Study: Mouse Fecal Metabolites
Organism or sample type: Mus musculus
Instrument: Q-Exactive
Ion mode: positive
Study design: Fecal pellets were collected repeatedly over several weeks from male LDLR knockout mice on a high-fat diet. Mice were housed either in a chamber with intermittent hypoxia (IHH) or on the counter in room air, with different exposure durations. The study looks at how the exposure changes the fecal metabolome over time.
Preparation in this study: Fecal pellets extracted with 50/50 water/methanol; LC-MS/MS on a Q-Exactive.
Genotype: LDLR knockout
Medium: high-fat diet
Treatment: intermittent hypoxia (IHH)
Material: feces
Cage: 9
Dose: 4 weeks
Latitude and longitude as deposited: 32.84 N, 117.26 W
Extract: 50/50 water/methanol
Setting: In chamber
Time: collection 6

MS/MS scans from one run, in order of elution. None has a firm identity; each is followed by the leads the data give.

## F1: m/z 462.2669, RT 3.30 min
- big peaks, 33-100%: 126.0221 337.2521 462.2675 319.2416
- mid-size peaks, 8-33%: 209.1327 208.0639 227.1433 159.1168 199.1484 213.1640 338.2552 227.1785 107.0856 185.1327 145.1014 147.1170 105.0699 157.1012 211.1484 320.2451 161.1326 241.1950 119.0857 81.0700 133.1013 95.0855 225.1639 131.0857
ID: Tentative composition C26H40NO4S+. (p = 0.64).
Annotated peaks: m/z 462.2675 precursor; m/z 337.2521 C24H33O+; m/z 319.2416 C24H31+; m/z 241.1950 C18H25+; m/z 227.1785 C17H23+; m/z 227.1433 C16H19O+; m/z 225.1639 C17H21+; m/z 213.1640 C16H21+; m/z 211.1484 C16H19+; m/z 209.1327 C16H17+; m/z 208.0639 C7H14NO4S+; m/z 199.1484 C15H19+; m/z 185.1327 C14H17+; m/z 161.1326 C12H17+; m/z 159.1168 C12H15+; m/z 157.1012 C12H13+; m/z 147.1170 C11H15+; m/z 145.1014 C11H13+; m/z 133.1013 C10H13+; m/z 131.0857 C10H11+; m/z 126.0221 C2H8NO3S+; m/z 119.0857 C9H11+; m/z 107.0856 C8H11+; m/z 105.0699 C8H9+; m/z 95.0855 C7H11+; m/z 81.0700 C6H9+

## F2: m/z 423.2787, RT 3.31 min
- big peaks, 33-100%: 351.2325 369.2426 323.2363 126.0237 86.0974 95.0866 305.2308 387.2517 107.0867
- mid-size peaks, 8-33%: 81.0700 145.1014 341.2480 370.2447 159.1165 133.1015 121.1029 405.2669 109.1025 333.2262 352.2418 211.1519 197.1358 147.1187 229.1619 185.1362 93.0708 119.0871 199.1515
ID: Mass differences fit H2O to 405.2669. Small ions: 159.1165 C12H15+, 145.1014 C11H13+, 133.1015 C10H13+, 107.0867 C8H11+, 95.0866 C7H11+, 93.0708 C7H9+, 86.0974 C5H12N+, 81.0700 C6H9+. Often a marker: 86.0974 (leucine or isoleucine immonium); isomers are possible. Tentative formulas, best first: C22H39N4O2S+ 0.10.

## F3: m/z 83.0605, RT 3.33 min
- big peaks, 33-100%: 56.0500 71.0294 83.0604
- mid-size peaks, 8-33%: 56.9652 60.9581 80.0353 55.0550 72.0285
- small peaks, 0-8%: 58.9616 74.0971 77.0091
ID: Ion formula C4H7N2+; adduct and structure open. A better scan would help confirm this.

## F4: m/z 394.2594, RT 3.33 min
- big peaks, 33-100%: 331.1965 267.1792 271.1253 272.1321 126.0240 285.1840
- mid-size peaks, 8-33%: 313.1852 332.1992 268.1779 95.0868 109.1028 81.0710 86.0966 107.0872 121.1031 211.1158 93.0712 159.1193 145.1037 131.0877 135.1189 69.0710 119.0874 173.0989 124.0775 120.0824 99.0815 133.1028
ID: Ion formula C22H36NO5+; adduct and structure open. A better scan would help confirm this. Much of the strong signal is not assigned to this ion.

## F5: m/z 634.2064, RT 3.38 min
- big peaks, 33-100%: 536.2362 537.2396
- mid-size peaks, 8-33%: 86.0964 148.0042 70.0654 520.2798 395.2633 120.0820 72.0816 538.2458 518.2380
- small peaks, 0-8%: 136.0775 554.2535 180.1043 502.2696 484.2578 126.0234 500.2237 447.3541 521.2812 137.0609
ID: Small ions: 120.0820 C8H10N+, 86.0964 C5H12N+, 72.0816 C4H10N+, 70.0654 C4H8N+. Often a marker: 86.0964 (leucine or isoleucine immonium); isomers are possible.

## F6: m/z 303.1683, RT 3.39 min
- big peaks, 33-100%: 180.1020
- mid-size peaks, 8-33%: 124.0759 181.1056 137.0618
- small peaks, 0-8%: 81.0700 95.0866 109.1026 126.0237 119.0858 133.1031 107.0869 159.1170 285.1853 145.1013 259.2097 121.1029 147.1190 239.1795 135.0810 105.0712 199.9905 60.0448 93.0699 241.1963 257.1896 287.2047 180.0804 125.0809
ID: Tentative composition C17H23N2O3+. A better scan would help confirm this. (p = 0.70).
Annotated peaks: m/z 180.1020 C10H14NO2+; m/z 159.1170 C12H15+; m/z 145.1013 C11H13+; m/z 124.0759 C7H10NO+; m/z 119.0858 C9H11+; m/z 95.0866 C7H11+; m/z 81.0700 C6H9+

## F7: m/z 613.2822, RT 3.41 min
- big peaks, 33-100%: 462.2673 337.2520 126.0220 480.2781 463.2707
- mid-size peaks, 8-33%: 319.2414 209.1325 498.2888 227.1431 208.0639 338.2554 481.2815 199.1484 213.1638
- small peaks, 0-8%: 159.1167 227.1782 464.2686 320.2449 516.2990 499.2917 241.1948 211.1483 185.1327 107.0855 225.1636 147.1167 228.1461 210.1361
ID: [M+NH4]+ of C26H45NO10S2; a weak lead is 3-Sulfocholyltaurine, CC(CCC(=O)NCCS(=O)(=O)O)C1CCC2C3C(O)CC4CC(OS(=O)(=O)O)CCC4(C)C3CC(O)C12C or something close to it. Class: Steroids and steroid derivatives. (p = 0.52).
Candidates for C26H45NO10S2 [M+NH4]+, with the chance of each: 3-Sulfocholyltaurine, CC(CCC(=O)NCCS(=O)(=O)O)C1CCC2C3C(O)CC4CC(OS(=O)(=O)O)CCC4(C)C3CC(O)C12C: 28%; CC(CCC(=O)NCCS(=O)(=O)O)C1CCC2C3C(OS(=O)(=O)O)CC4CC(O)CCC4(C)C3CC(O)C12C: 14%; CC(CCC(=O)NCCS(=O)(=O)O)C1CCC2C3C(O)CC4CC(O)CCC4(C)C3CC(OS(=O)(=O)O)C12C (in silico): 3%; not listed: 55%
Annotated peaks: m/z 516.2990 C26H46NO7S+ (H3NO3S lost); m/z 498.2888 C23H48NO6S2+; m/z 464.2686 C22H42NO7S+; m/z 241.1948 C18H25+; m/z 227.1782 C17H23+; m/z 227.1431 C16H19O+; m/z 213.1638 C16H21+; m/z 211.1483 C16H19+; m/z 208.0639 C7H14NO4S+; m/z 199.1484 C15H19+; m/z 159.1167 C12H15+; m/z 126.0220 C2H8NO3S+

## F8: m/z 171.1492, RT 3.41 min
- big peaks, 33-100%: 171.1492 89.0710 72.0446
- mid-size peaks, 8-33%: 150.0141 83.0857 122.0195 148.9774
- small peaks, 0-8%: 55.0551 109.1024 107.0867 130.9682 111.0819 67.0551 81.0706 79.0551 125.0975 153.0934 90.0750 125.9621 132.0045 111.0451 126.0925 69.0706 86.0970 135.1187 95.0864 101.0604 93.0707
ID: [M+H]+ of C9H18N2O; best candidate, uncertain: 3-Cyclohexyl-1,1-dimethylurea, CN(C)C(=O)NC1CCCCC1. (p = 0.62).
Candidates for C9H18N2O [M+H]+, with the chance of each: 3-Cyclohexyl-1,1-dimethylurea, CN(C)C(=O)NC1CCCCC1: 62%; not listed: 38%
Annotated peaks: m/z 171.1492 precursor; m/z 109.1024 C8H13+ (CH6N2O lost); m/z 107.0867 C8H11+ (CH8N2O lost); m/z 89.0710 C3H9N2O+ (C6H10 lost); m/z 83.0857 C6H11+ (C3H8N2O lost); m/z 81.0706 C6H9+ (C3H10N2O lost); m/z 79.0551 C6H7+ (C3H12N2O lost); m/z 72.0446 C3H6NO+ (C6H13N lost); m/z 67.0551 C5H7+; m/z 55.0551 C4H7+

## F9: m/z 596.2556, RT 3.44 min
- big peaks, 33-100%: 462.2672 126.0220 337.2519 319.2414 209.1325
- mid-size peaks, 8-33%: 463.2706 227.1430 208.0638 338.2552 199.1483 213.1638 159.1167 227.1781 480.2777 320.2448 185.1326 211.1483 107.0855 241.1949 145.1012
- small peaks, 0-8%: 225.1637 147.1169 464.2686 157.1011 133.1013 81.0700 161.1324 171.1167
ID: [M+H]+ of C26H45NO10S2; a weak lead is 3-Sulfocholyltaurine, CC(CCC(=O)NCCS(=O)(=O)O)C1CCC2C3C(O)CC4CC(OS(=O)(=O)O)CCC4(C)C3CC(O)C12C or something close to it. Class: Steroids and steroid derivatives. (p = 0.52).
Candidates for C26H45NO10S2 [M+H]+, with the chance of each: 3-Sulfocholyltaurine, CC(CCC(=O)NCCS(=O)(=O)O)C1CCC2C3C(O)CC4CC(OS(=O)(=O)O)CCC4(C)C3CC(O)C12C: 40%; CC(CCC(=O)NCCS(=O)(=O)O)C1CCC2C3C(OS(=O)(=O)O)CC4CC(O)CCC4(C)C3CC(O)C12C: 13%; CC(CCC(=O)NCCS(=O)(=O)O)C1CCC2C3C(OS(=O)(=O)O)C(O)C4CC(O)CCC4(C)C3CCC12C: 6%; not listed: 41%
Annotated peaks: m/z 464.2686 C22H42NO7S+; m/z 337.2519 C24H33O+; m/z 319.2414 C24H31+; m/z 241.1949 C18H25+; m/z 227.1781 C17H23+; m/z 227.1430 C16H19O+; m/z 225.1637 C17H21+; m/z 213.1638 C16H21+; m/z 211.1483 C16H19+; m/z 209.1325 C16H17+; m/z 208.0638 C7H14NO4S+; m/z 199.1483 C15H19+; m/z 185.1326 C14H17+; m/z 171.1167 C13H15+; m/z 161.1324 C12H17+; m/z 159.1167 C12H15+; m/z 157.1011 C12H13+; m/z 147.1169 C11H15+; m/z 145.1012 C11H13+; m/z 133.1013 C10H13+; m/z 126.0220 C2H8NO3S+; m/z 107.0855 C8H11+; m/z 81.0700 C6H9+

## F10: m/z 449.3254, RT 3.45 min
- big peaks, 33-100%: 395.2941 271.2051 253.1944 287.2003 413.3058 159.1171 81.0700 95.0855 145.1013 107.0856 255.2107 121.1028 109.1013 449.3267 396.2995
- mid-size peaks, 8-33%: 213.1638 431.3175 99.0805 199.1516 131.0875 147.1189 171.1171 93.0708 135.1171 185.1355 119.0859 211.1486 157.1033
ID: Mass differences fit H2O to 431.3175, 2 H2O to 413.3058, 3 H2O to 395.2941. Small ions: 171.1171 C13H15+, 159.1171 C12H15+, 145.1013 C11H13+, 135.1171 C10H15+, 119.0859 C9H11+, 109.1013 C8H13+, 107.0856 C8H11+, 95.0855 C7H11+, 93.0708 C7H9+, 81.0700 C6H9+.

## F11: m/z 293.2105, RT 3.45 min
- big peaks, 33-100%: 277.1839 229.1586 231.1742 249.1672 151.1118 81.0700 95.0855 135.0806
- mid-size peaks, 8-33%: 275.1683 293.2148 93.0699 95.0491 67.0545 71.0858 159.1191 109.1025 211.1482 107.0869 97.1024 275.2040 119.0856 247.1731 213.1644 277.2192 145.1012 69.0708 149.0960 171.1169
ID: Likely formula C18H28O3 ([M+H]+, ion C18H29O3+). (p = 0.77).
Annotated peaks: m/z 293.2148 precursor; m/z 231.1742 C16H23O+ (C2H6O2 lost); m/z 229.1586 C16H21O+ (C2H8O2 lost); m/z 213.1644 C16H21+ (C2H8O3 lost); m/z 211.1482 C16H19+ (C2H10O3 lost); m/z 151.1118 C10H15O+; m/z 149.0960 C10H13O+; m/z 145.1012 C11H13+; m/z 135.0806 C9H11O+; m/z 119.0856 C9H11+; m/z 97.1024 C7H13+; m/z 95.0855 C7H11+; m/z 95.0491 C6H7O+; m/z 93.0699 C7H9+; m/z 81.0700 C6H9+; m/z 71.0858 C5H11+; m/z 69.0708 C5H9+; m/z 67.0545 C5H7+

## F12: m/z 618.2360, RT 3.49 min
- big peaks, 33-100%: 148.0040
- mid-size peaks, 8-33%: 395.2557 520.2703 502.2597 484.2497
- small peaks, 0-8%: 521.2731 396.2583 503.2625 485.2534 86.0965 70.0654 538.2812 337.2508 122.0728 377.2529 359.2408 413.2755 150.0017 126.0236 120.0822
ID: [M+Na]+ of C26H45NO10S2; a weak lead is 3-Sulfocholyltaurine, CC(CCC(=O)NCCS(=O)(=O)O)C1CCC2C3C(O)CC4CC(OS(=O)(=O)O)CCC4(C)C3CC(O)C12C or something close to it. Class: Steroids and steroid derivatives. (p = 0.52).
Candidates for C26H45NO10S2 [M+Na]+, with the chance of each: 3-Sulfocholyltaurine, CC(CCC(=O)NCCS(=O)(=O)O)C1CCC2C3C(O)CC4CC(OS(=O)(=O)O)CCC4(C)C3CC(O)C12C: 14%; CC(CCC(=O)NCCS(=O)(=O)O)C1CCC2C3C(OS(=O)(=O)O)CC4CC(O)CCC4(C)C3CC(O)C12C: 9%; CC(CCC(=O)NCCS(=O)(=O)O)C1CCC2C3C(OS(=O)(=O)O)C(O)C4CC(O)CCC4(C)C3CCC12C: 7%; not listed: 70%
Annotated peaks: m/z 538.2812 C26H45NNaO7S+ (SO3 lost); m/z 520.2703 C26H43NNaO6S+ (H2O4S lost); m/z 86.0965 C5H12N+; m/z 70.0654 C4H8N+

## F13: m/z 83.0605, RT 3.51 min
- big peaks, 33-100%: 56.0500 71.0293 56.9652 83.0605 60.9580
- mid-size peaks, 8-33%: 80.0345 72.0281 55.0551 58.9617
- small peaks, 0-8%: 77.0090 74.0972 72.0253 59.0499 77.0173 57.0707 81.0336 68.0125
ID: Ion formula C4H7N2+; adduct and structure open. A better scan would help confirm this. Much of the strong signal is not assigned to this ion.

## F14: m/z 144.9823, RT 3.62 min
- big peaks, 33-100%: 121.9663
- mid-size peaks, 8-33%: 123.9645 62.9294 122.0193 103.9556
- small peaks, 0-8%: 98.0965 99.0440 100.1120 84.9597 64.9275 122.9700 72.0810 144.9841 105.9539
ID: Reads as inorganic or metal-containing ion. (p = 0.80)

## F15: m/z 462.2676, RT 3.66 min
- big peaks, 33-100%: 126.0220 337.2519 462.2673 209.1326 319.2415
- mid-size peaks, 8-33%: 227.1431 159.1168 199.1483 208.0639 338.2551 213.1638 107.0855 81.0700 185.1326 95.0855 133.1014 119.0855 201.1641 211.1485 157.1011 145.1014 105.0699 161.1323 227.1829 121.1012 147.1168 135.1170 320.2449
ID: Tentative composition C26H40NO4S+. (p = 0.64).
Annotated peaks: m/z 462.2673 precursor; m/z 337.2519 C24H33O+; m/z 319.2415 C24H31+; m/z 227.1829 C14H27S+; m/z 227.1431 C16H19O+; m/z 213.1638 C16H21+; m/z 211.1485 C16H19+; m/z 209.1326 C16H17+; m/z 208.0639 C7H14NO4S+; m/z 201.1641 C15H21+; m/z 199.1483 C15H19+; m/z 185.1326 C14H17+; m/z 161.1323 C12H17+; m/z 159.1168 C12H15+; m/z 157.1011 C12H13+; m/z 147.1168 C11H15+; m/z 145.1014 C11H13+; m/z 135.1170 C10H15+; m/z 133.1014 C10H13+; m/z 126.0220 C2H8NO3S+; m/z 121.1012 C9H13+; m/z 119.0855 C9H11+; m/z 107.0855 C8H11+; m/z 105.0699 C8H9+; m/z 95.0855 C7H11+; m/z 81.0700 C6H9+

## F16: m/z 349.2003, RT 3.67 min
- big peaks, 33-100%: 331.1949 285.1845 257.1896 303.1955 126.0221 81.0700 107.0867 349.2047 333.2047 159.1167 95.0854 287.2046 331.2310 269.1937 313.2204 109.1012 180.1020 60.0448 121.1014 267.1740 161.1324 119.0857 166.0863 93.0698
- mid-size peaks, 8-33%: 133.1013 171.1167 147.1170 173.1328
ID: Likely formula C20H28O5 ([M+H]+, ion C20H29O5+). (p = 0.78).
Annotated peaks: m/z 349.2047 precursor; m/z 303.1955 C19H27O3+ (CH2O2 lost); m/z 285.1845 C19H25O2+ (CH2O2 + H2O lost); m/z 267.1740 C19H23O+ (CH6O4 lost); m/z 257.1896 C18H25O+ (C2H4O4 lost); m/z 173.1328 C13H17+; m/z 171.1167 C13H15+; m/z 161.1324 C12H17+; m/z 159.1167 C12H15+; m/z 147.1170 C11H15+; m/z 133.1013 C10H13+; m/z 121.1014 C9H13+; m/z 119.0857 C9H11+; m/z 109.1012 C8H13+; m/z 107.0867 C8H11+; m/z 95.0854 C7H11+; m/z 93.0698 C7H9+; m/z 81.0700 C6H9+

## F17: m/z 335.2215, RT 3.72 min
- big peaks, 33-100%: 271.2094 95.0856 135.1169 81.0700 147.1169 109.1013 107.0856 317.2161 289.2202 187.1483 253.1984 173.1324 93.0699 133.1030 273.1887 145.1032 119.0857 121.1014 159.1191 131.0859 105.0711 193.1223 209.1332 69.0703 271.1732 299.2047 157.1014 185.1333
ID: Likely formula C20H30O4 ([M+H]+, ion C20H31O4+). A better scan would help confirm this. (p = 0.70).
Candidates for C20H30O4 [M+H]+, with the chance of each: CC1(C(=O)O)CCCC2(C)C3CCC4CC3(CCC12)CC4C(=O)O: 8%; Agathic acid, C=C1CCC2C(C)(C(=O)O)CCCC2(C)C1CCC(C)=CC(=O)O: 6%; not listed: 86%
Annotated peaks: m/z 193.1223 C12H17O2+; m/z 187.1483 C14H19+; m/z 185.1333 C14H17+; m/z 173.1324 C13H17+; m/z 157.1014 C12H13+; m/z 147.1169 C11H15+; m/z 135.1169 C10H15+; m/z 131.0859 C10H11+; m/z 121.1014 C9H13+; m/z 119.0857 C9H11+; m/z 109.1013 C8H13+; m/z 107.0856 C8H11+; m/z 105.0711 C8H9+; m/z 95.0856 C7H11+; m/z 93.0699 C7H9+; m/z 81.0700 C6H9+; m/z 69.0703 C5H9+

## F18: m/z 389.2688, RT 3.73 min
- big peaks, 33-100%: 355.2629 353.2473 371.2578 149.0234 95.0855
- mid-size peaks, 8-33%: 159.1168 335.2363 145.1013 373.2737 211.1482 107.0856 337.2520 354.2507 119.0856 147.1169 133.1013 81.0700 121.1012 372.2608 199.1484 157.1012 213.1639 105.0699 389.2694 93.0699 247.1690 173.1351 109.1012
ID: Ion formula C24H37O4+; adduct and structure open. Class: Steroids and steroid derivatives. (p = 1.00).
Annotated peaks: m/z 389.2694 precursor; m/z 371.2578 C24H35O3+ (H2O lost); m/z 353.2473 C24H33O2+ (2 H2O lost); m/z 335.2363 C24H31O+ (3 H2O lost); m/z 247.1690 C16H23O2+; m/z 213.1639 C16H21+; m/z 211.1482 C16H19+; m/z 199.1484 C15H19+; m/z 159.1168 C12H15+; m/z 157.1012 C12H13+; m/z 149.0234 C8H5O3+; m/z 147.1169 C11H15+; m/z 145.1013 C11H13+; m/z 133.1013 C10H13+; m/z 121.1012 C9H13+; m/z 119.0856 C9H11+; m/z 109.1012 C8H13+; m/z 107.0856 C8H11+; m/z 105.0699 C8H9+; m/z 95.0855 C7H11+; m/z 93.0699 C7H9+; m/z 81.0700 C6H9+

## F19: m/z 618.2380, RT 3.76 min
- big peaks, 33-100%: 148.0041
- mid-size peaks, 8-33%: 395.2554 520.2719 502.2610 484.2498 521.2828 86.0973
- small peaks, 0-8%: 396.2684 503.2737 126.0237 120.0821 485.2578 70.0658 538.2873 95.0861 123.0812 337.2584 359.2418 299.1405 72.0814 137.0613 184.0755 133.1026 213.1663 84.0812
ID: [M+Na]+ of C26H45NO10S2; a weak lead is 3-Sulfocholyltaurine, CC(CCC(=O)NCCS(=O)(=O)O)C1CCC2C3C(O)CC4CC(OS(=O)(=O)O)CCC4(C)C3CC(O)C12C or something close to it. Class: Steroids and steroid derivatives. (p = 0.51).
Candidates for C26H45NO10S2 [M+Na]+, with the chance of each: 3-Sulfocholyltaurine, CC(CCC(=O)NCCS(=O)(=O)O)C1CCC2C3C(O)CC4CC(OS(=O)(=O)O)CCC4(C)C3CC(O)C12C: 13%; CC(CCC(=O)NCCS(=O)(=O)O)C1CCC2C3C(OS(=O)(=O)O)CC4CC(O)CCC4(C)C3CC(O)C12C: 9%; CC(CCC(=O)NCCS(=O)(=O)O)C1CCC2C3C(OS(=O)(=O)O)C(O)C4CC(O)CCC4(C)C3CCC12C: 7%; not listed: 71%
Annotated peaks: m/z 520.2719 C26H43NNaO6S+ (H2O4S lost); m/z 396.2684 C24H39NNaS+; m/z 86.0973 C5H12N+; m/z 70.0658 C4H8N+
